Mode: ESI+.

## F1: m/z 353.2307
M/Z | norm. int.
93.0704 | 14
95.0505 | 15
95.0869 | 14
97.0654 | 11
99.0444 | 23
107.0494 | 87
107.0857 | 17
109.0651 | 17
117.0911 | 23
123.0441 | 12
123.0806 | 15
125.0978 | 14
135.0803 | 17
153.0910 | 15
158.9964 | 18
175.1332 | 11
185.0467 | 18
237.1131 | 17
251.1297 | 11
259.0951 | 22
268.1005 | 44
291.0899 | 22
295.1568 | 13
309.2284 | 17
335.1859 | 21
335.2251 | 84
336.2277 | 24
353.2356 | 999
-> Small ions: 109.0651 C7H9O+, 107.0857 C8H11+, 107.0494 C7H7O+, 99.0444 C5H7O2+, 97.0654 C6H9O+, 93.0704 C7H9+. Retention 2.8 min.

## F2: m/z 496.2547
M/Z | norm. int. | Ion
107.0495 | 999 | C7H7O+
108.0540 | 82 | 
121.0649 | 30 | 
133.0648 | 209 | C9H9O+
134.0699 | 22 | 
145.0647 | 30 | 
147.0803 | 107 | C10H11O+
151.0388 | 51 | C8H7O3+
161.0961 | 51 | C11H13O+
181.0520 | 35 | 
187.1116 | 248 | C13H15O+
188.1151 | 38 | 
281.1534 | 204 | 
282.1569 | 52 | 
299.1642 | 39 | 
-> [M+NH4]+ of C25H34O9; a weak lead is OCC1OC(OC(CCc2ccc(O)cc2)CC(O)CCc2ccc(O)cc2)C(O)C(O)C1O or something close to it. Confidence 0.52. Retention 2.8 min.
Ranked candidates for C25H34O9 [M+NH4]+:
  OCC1OC(OC(CCc2ccc(O)cc2)CC(O)CCc2ccc(O)cc2)C(O)C(O)C1O, p=0.52
  OCC1OC(OC(CCc2ccc(O)cc2)C(O)CCCc2ccc(O)cc2)C(O)C(O)C1O, p=0.06
  none of these, p=0.42

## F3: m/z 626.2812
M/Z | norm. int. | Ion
85.0291 | 49 | C4H5O2+
87.0445 | 65 | C4H7O2+
97.0289 | 95 | C5H5O2+
107.0494 | 999 | C7H7O+
108.0540 | 70 | 
115.0392 | 140 | C5H7O3+
121.0662 | 26 | 
133.0500 | 128 | C5H9O4+
133.0648 | 613 | C9H9O+
134.0681 | 65 | 
145.0512 | 24 | 
149.0596 | 117 | C9H9O2+
151.0411 | 28 | 
165.0909 | 62 | C10H13O2+
177.0909 | 136 | C11H13O2+
181.0497 | 52 | C9H9O4+
184.0760 | 42 | C12H10NO+
191.1065 | 157 | C12H15O2+
192.1123 | 24 | 
237.0945 | 35 | 
279.1377 | 169 | C19H19O2+
280.1453 | 26 | 
297.1481 | 495 | C19H21O3+
298.1512 | 128 | 
315.1587 | 183 | C19H23O4+
316.1636 | 48 | 
321.1543 | 37 | 
447.3547 | 33 | 
-> [M+NH4]+ of C30H40O13; a weak lead is O=C(CCc1ccc(O)cc1)CC(CCc1ccc(O)cc1)OC1OCC(O)C(OC2OC(CO)C(O)C(O)C2O)C1O or something close to it. Likely class: Diarylheptanoids. Confidence 0.53. Retention 2.9 min.
Ranked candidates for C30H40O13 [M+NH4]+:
  O=C(CCc1ccc(O)cc1)CC(CCc1ccc(O)cc1)OC1OC(CO)C(O)C(O)C1OC1OCC(O)(CO)C1O, p=0.05
  O=C(CCc1ccc(O)cc1)CC(CCc1ccc(O)cc1)OC1OC(COC2OC(CO)C(O)C2O)C(O)C(O)C1O, p=0.04
  O=C(CCc1ccc(O)cc1)CC(CCc1ccc(O)cc1)OC1OC(COC2OCC(O)(CO)C2O)C(O)C(O)C1O, p=0.04
  O=C(CCc1ccc(O)cc1)CC(CCc1ccc(O)cc1)OC1OCC(O)C(OC2OC(CO)C(O)C(O)C2O)C1O, p=0.03
  none of these, p=0.84

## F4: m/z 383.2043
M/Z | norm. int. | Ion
81.0712 | 58 | 
85.0654 | 61 | C5H9O+
93.0713 | 69 | 
95.0496 | 90 | C6H7O+
95.0860 | 60 | C7H11+
97.0652 | 62 | C6H9O+
99.0444 | 215 | C5H7O2+
107.0858 | 74 | C8H11+
109.0652 | 117 | C7H9O+
111.0806 | 55 | C7H11O+
119.0857 | 66 | C9H11+
123.0437 | 133 | C7H7O2+
123.0807 | 76 | 
135.0804 | 79 | 
137.0958 | 59 | C9H13O+
139.0772 | 55 | 
149.0961 | 56 | C10H13O+
153.0911 | 76 | C9H13O2+
161.0964 | 60 | C11H13O+
165.0903 | 71 | C10H13O2+
181.0497 | 83 | C9H9O4+
183.1033 | 68 | 
221.1533 | 80 | C14H21O2+
265.1417 | 58 | 
267.1213 | 56 | 
325.1682 | 61 | 
365.1925 | 138 | 
383.2095 | 999 | C20H31O7+ precursor
-> Best ion formula, uncertain: C20H31O7+. A better scan would help confirm this. Confidence 0.64. Retention 2.9 min.

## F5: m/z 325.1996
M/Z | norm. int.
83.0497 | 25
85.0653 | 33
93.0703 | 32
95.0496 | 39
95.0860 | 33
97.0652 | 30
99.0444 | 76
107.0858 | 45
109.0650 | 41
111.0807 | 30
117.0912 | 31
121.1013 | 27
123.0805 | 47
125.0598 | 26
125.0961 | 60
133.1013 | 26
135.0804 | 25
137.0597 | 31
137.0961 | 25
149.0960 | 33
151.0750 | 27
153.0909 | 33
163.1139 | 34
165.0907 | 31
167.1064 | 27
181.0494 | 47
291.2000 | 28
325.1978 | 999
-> Small ions: 133.1013 C10H13+, 121.1013 C9H13+, 111.0807 C7H11O+, 109.0650 C7H9O+, 107.0858 C8H11+, 99.0444 C5H7O2+, 97.0652 C6H9O+, 95.0860 C7H11+, 95.0496 C6H7O+, 93.0703 C7H9+, 85.0653 C5H9O+, 83.0497 C5H7O+. Formula candidates: C18H29O5+, score 0.37. Retention 2.9 min.

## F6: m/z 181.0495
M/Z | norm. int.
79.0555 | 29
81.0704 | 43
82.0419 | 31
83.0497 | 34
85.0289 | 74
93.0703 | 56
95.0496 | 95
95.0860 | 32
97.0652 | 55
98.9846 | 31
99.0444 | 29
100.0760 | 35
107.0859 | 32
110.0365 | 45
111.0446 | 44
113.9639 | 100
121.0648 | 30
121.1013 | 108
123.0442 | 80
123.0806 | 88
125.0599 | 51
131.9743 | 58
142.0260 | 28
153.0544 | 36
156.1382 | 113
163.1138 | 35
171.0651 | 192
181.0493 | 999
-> The ion is C9H9O4+. Retention 2.9 min.

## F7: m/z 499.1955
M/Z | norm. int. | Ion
83.0502 | 7 | C5H7O+
95.0505 | 9 | 
99.0455 | 11 | 
107.0505 | 8 | 
109.0665 | 11 | 
123.0436 | 13 | C7H7O2+
137.0598 | 20 | C8H9O2+
139.0387 | 15 | C7H7O3+
140.0699 | 9 | 
151.0391 | 22 | C8H7O3+
152.0445 | 9 | 
155.0712 | 7 | C8H11O3+
161.0624 | 9 | 
167.0724 | 12 | 
181.0494 | 152 | C9H9O4+
182.0528 | 42 | 
199.0627 | 8 | 
271.0992 | 9 | 
325.0986 | 8 | 
499.1931 | 999 | C25H32NaO9+ precursor
-> [M+Na]+ of C25H32O9; a weak lead is O=C(CCc1ccc(O)cc1)CC(CCc1ccc(O)cc1)OC1OC(CO)C(O)C(O)C1O or something close to it. This ion alone may not settle the call. Confidence 0.67. Retention 2.9 min.

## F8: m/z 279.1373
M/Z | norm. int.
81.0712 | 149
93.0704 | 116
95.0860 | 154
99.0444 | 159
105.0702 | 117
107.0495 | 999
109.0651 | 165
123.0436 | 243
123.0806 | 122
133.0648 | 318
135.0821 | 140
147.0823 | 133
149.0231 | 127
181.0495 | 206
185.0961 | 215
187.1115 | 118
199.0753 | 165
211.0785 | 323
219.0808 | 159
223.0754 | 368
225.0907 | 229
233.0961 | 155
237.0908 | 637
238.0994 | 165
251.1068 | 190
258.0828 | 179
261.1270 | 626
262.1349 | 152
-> Precursor loses H2O to 261.1270, C2H4 to 251.1068, C3H6 to 237.0908, C4H8 to 223.0754. Formula candidates: C19H19O2+, score 0.86; C11H23N2O4S+, score 0.14. Assuming C19H19O2+: fragment formulas: 261.1270 C19H17O+, 251.1068 C17H15O2+, 237.0908 C16H13O2+, 233.0961 C17H13O+, 225.0907 C15H13O2+, 223.0754 C15H11O2+, 219.0808 C16H11O+, 199.0753 C13H11O2+, 187.1115 C13H15O+, 185.0961 C13H13O+, 133.0648 C9H9O+, 123.0436 C7H7O2+, 109.0651 C7H9O+, 107.0495 C7H7O+, 105.0702 C8H9+, 99.0444 C5H7O2+, 95.0860 C7H11+, 93.0704 C7H9+. Retention 2.9 min.

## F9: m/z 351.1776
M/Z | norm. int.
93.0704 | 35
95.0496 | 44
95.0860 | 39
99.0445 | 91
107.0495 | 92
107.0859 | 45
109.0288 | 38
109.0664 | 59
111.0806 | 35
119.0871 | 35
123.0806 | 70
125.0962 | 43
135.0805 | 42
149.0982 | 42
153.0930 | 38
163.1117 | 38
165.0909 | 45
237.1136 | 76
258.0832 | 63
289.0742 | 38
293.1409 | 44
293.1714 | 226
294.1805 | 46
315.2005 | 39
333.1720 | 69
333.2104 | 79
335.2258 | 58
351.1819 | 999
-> Precursor loses HCl to 315.2005. Small ions: 109.0288 C6H5O2+, 107.0859 C8H11+, 107.0495 C7H7O+, 99.0445 C5H7O2+, 95.0860 C7H11+, 95.0496 C6H7O+, 93.0704 C7H9+. Retention 2.9 min.

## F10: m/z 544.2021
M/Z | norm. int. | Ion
140.0467 | 23 | 
153.0546 | 57 | C8H9O3+
155.0702 | 39 | 
181.0494 | 999 | C9H9O4+
182.0528 | 110 | 
185.0807 | 206 | C9H13O4+
186.0840 | 23 | 
199.0600 | 88 | C9H11O5+
325.0913 | 63 | C15H17O8+
343.1021 | 45 | C15H19O9+
-> [M+NH4]+ of C24H30O13; a weak lead is COc1cc(C(=O)OCC2OC(Oc3cc(OC)c(OC)c(OC)c3)C(O)C(O)C2O)cc(OC)c1O or something close to it. Likely class: Tannins. Confidence 0.53. Retention 2.9 min.
Ranked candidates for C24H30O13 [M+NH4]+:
  COc1cc(C(=O)OCC2OC(Oc3cc(OC)c(OC)c(OC)c3)C(O)C(O)C2O)cc(OC)c1O, p=0.38
  none of these, p=0.62

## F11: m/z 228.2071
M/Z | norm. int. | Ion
85.0662 | 34 | 
95.0870 | 34 | 
99.0457 | 40 | 
105.0351 | 93 | 
109.1026 | 40 | 
149.0618 | 119 | 
156.1383 | 999 | C9H18NO+
157.1416 | 121 | 
183.1492 | 983 | C10H19N2O+
184.1552 | 137 | 
184.1716 | 36 | 
-> Best ion formula, uncertain: C12H26N3O+. This spectrum alone may not be enough to confirm it. Confidence 0.71. Retention 2.9 min.

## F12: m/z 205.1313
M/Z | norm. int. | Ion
149.0962 | 21 | 
161.0957 | 13 | 
178.1201 | 618 | C9H17NNaO+
179.1236 | 83 | 
196.1306 | 25 | 
205.1311 | 999 | C10H18N2NaO+ precursor
-> Best ion formula, uncertain: C10H18N2NaO+. Confidence 0.85. Retention 2.9 min.

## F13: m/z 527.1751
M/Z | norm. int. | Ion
81.0341 | 23 | 
140.0467 | 32 | 
153.0546 | 55 | C8H9O3+
155.0702 | 42 | C8H11O3+
181.0494 | 999 | C9H9O4+
182.0528 | 114 | 
185.0807 | 138 | C9H13O4+
199.0599 | 65 | C9H11O5+
325.0915 | 60 | C15H17O8+
343.1021 | 25 | 
-> [M+H]+ of C24H30O13; a weak lead is COc1cc(C(=O)OCC2OC(Oc3cc(OC)c(OC)c(OC)c3)C(O)C(O)C2O)cc(OC)c1O or something close to it. Likely class: Tannins. Confidence 0.53. Retention 2.9 min.
Ranked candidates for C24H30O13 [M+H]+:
  COc1cc(C(=O)OCC2OC(Oc3cc(OC)c(OC)c(OC)c3)C(O)C(O)C2O)cc(OC)c1O, p=0.12
  COc1cc(OC)c(OC2OC(COC(=O)c3cc(OC)c(O)c(OC)c3)C(O)C(O)C2O)c(OC)c1 (in silico), p=0.04
  none of these, p=0.84

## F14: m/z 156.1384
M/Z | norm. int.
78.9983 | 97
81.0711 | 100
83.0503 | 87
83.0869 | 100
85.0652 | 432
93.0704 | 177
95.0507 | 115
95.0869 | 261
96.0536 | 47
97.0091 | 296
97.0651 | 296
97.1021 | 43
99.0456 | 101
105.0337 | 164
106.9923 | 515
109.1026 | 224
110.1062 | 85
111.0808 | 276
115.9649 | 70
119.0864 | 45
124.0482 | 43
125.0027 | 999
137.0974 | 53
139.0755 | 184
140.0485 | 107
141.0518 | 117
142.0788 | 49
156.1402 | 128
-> The ion is C9H18NO+. Some main peaks are unassigned, so the spectrum may be mixed. Retention 2.9 min.

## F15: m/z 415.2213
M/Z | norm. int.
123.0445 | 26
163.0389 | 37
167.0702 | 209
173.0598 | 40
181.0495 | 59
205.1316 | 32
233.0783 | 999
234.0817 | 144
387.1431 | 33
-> Unassigned. Retention 3.0 min.

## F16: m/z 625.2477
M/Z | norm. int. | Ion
140.0467 | 31 | 
151.0390 | 29 | 
155.0703 | 44 | C8H11O3+
181.0495 | 999 | C9H9O4+
182.0529 | 115 | 
193.0859 | 27 | 
199.0600 | 68 | C9H11O5+
247.1327 | 27 | 
265.1432 | 138 | C15H21O4+
266.1466 | 24 | 
325.0912 | 39 | 
343.1020 | 45 | C15H19O9+
-> [M+H]+ of C30H40O14; a weak lead is COc1cc(C(=O)OCC2OC(OC3CC4(C)COC(C)(C3)C4(O)C=CC(C)=CC(=O)O)C(O)C(O)C2O)cc(OC)c1O or something close to it. Likely class: Tannins. Confidence 0.64. Retention 3.0 min.
Ranked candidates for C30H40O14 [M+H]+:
  COc1cc(C(=O)OCC2OC(OC3CC4(C)COC(C)(C3)C4(O)C=CC(C)=CC(=O)O)C(O)C(O)C2O)cc(OC)c1O, p=0.64
  none of these, p=0.36

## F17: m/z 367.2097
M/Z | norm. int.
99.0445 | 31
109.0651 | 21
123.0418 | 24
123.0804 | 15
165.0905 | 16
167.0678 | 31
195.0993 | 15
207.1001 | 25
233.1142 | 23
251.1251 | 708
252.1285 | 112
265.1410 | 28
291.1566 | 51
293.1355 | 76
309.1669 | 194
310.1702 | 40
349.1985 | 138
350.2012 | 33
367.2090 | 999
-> Probably not a sample metabolite as such: magnesium adduct ion, MgC16H36O5Cl+. Confidence 0.67. Retention 3.0 min.

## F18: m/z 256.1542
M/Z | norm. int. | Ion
81.0704 | 677 | C6H9+
85.0653 | 442 | C5H9O+
93.0705 | 612 | C7H9+
95.0507 | 862 | 
95.0860 | 999 | C7H11+
99.0444 | 454 | C5H7O2+
101.0602 | 597 | C5H9O2+
107.0859 | 568 | C8H11+
109.0651 | 402 | C7H9O+
111.0809 | 517 | C7H11O+
119.0873 | 555 | 
121.1029 | 499 | 
123.0822 | 511 | 
129.0548 | 484 | C6H9O3+
133.1012 | 603 | C10H13+
141.0930 | 401 | 
149.0618 | 568 | 
151.1120 | 631 | C10H15O+
165.0911 | 442 | C10H13O2+
175.1120 | 431 | C12H15O+
177.0566 | 417 | 
179.1069 | 880 | C11H15O2+
181.1223 | 506 | C11H17O2+
186.0620 | 555 | 
193.1221 | 463 | C12H17O2+
221.1173 | 894 | C13H17O3+
239.1274 | 978 | C13H19O4+
241.1452 | 433 | 
-> Likely formula C13H18O4 ([M+NH4]+, ion C13H22NO4+). Confidence 0.80. Retention 3.0 min.
Ranked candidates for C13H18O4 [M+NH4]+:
  CC12C=CC3(OO1)C(C)(C)CCC(=O)C3(C)O2, p=0.07
  CC(=O)C(C)=CC=CC1(C)OC(=O)C(C)C1O (in silico), p=0.04
  none of these, p=0.89

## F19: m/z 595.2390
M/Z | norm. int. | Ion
81.0342 | 24 | 
109.0288 | 23 | 
111.0444 | 47 | C6H7O2+
125.0613 | 37 | 
151.0390 | 999 | C8H7O3+
152.0423 | 90 | 
169.0494 | 143 | C8H9O4+
181.0520 | 23 | 
193.0858 | 42 | C11H13O3+
247.1325 | 36 | 
265.1431 | 211 | C15H21O4+
266.1468 | 41 | 
295.0810 | 58 | C14H15O7+
313.0915 | 78 | C14H17O8+
-> Best ion formula, uncertain: C29H39O13+. Confidence 0.81. Retention 3.0 min.

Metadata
Organism listed for the study: Homo sapiens
Instrument: Q Exactive
Preparation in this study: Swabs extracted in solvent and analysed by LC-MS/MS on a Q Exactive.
Area: passenger
Material: car surface swab
Study: MS Group 3 through 3
